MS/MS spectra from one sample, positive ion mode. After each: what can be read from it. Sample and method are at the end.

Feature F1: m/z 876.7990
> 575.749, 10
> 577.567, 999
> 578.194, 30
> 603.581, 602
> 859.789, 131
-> Composition C55H106NO6+; not identified further. This scan alone may not settle the call. Retention 28.0 min.

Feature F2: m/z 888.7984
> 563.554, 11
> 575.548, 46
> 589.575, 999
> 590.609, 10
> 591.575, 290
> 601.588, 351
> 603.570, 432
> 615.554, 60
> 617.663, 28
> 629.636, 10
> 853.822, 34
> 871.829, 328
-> Best ion formula, uncertain: C56H106NO6+. Retention 27.9 min.

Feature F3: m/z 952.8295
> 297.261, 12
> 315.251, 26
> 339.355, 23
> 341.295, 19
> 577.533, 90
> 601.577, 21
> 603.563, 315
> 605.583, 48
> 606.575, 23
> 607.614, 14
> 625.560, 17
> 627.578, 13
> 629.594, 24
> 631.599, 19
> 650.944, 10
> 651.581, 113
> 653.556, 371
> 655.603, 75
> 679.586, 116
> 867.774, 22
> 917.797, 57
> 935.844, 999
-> Best ion formula, uncertain: C61H110NO6+. Some main peaks are unassigned, so the spectrum may be mixed. Retention 27.9 min.

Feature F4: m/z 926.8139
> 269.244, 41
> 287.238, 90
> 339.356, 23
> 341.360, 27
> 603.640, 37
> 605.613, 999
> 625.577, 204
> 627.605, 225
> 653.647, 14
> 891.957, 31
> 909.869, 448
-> Best ion formula, uncertain: C59H108NO6+. Retention 28.1 min.

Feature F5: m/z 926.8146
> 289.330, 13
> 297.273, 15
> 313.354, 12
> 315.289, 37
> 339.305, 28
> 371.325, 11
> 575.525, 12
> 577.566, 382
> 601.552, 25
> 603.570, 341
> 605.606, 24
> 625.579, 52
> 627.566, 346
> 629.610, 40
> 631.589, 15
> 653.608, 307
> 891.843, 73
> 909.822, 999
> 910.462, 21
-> Best ion formula, uncertain: C59H108NO6+. Retention 27.9 min.

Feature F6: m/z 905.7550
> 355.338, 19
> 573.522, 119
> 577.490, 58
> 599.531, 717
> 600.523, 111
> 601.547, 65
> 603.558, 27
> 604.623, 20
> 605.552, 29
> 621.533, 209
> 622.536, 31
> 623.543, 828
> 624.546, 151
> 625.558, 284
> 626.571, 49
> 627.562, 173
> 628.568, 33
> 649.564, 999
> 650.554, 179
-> Composition C57H102NaO6+; not identified further. This scan alone may not settle the call. Retention 28.0 min.

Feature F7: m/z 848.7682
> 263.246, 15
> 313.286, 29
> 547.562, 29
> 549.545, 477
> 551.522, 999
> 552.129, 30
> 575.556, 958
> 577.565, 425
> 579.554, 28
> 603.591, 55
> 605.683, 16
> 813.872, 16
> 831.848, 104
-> Composition C53H102NO6+; not identified further. This scan alone may not settle the call. Retention 27.9 min.

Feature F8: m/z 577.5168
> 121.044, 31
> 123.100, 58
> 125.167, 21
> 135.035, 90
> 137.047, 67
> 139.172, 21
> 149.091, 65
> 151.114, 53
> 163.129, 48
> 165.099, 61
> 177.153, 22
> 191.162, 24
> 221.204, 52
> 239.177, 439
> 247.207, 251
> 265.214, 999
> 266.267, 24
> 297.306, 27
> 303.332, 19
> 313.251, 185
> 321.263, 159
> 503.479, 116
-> Best ion formula, uncertain: C37H69O4+. This scan alone may not settle the call. Retention 28.1 min.

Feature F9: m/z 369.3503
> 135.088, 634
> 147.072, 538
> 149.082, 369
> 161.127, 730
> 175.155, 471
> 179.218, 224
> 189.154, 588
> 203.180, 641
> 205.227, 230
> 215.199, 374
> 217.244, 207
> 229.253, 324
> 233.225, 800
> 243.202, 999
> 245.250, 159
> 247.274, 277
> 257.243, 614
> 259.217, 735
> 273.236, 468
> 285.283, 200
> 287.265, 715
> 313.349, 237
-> Composition C27H45+; not identified further. This scan alone may not settle the call. Some main peaks are unassigned, so the spectrum may be mixed. Retention 28.0 min.

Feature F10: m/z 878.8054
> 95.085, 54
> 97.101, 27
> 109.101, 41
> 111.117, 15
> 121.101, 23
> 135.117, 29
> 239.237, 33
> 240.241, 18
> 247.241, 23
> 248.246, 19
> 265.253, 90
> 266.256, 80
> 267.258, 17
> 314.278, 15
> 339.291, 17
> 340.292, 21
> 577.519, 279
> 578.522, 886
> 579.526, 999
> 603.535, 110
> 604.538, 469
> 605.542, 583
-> Best ion formula, uncertain: C55H106NO6+. What was isolated is the M+2 isotope of that ion. Retention 28.0 min.

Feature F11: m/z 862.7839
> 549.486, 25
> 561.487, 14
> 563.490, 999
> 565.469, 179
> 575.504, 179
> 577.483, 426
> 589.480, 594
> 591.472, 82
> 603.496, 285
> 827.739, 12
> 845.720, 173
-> Best ion formula, uncertain: C54H104NO6+. Retention 27.8 min.
Peaks:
563.490 C35H65NO4+•
565.469 C34H63NO5+•
575.504 C37H67O4+
577.483 C36H65O5+

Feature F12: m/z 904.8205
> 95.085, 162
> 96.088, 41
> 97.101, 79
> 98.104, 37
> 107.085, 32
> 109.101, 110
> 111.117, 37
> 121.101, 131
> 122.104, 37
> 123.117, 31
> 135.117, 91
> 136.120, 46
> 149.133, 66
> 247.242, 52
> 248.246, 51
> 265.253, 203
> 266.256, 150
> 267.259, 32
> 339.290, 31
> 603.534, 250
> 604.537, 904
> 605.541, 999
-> Composition C57H108NO6+; not identified further. What was isolated is the M+2 isotope of that ion. Retention 28.1 min.

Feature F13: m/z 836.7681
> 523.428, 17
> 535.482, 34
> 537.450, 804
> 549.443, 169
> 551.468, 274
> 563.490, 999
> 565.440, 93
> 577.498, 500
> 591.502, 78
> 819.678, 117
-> Best ion formula, uncertain: C52H102NO6+. Retention 27.9 min.
Peaks:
537.450 C33H61O5+
551.468 C34H63O5+
563.490 C35H65NO4+•

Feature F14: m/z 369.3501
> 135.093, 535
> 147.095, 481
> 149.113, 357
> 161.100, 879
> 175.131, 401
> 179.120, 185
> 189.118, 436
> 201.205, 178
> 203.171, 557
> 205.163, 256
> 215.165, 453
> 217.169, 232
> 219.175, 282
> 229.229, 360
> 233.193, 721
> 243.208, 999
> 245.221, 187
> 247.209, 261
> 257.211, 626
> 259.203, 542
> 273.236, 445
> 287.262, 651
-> Best ion formula, uncertain: C27H45+. This scan alone may not settle the call. Some main peaks are unassigned, so the spectrum may be mixed. Retention 27.9 min.

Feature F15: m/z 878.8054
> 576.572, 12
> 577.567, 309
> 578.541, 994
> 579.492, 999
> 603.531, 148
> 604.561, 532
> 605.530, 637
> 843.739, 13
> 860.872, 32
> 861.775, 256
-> Best ion formula, uncertain: C55H106NO6+. What was isolated is the M+2 isotope of that ion. Retention 28.1 min.

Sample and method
Mass spectrometer: LTQ Velos ETD
Run type: pooled QC
Method: LC-MS/MS lipidomics positive mode
Data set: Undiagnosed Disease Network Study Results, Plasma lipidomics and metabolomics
